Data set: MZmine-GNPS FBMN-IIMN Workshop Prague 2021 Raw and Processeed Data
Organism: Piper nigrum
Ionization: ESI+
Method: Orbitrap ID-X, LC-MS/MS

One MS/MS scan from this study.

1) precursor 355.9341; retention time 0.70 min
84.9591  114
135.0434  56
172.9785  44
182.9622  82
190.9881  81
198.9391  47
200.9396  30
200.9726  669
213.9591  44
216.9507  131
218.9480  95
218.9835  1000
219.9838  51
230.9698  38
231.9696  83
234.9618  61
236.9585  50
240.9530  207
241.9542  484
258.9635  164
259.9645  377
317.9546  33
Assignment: Reads as inorganic or metal-containing ion.
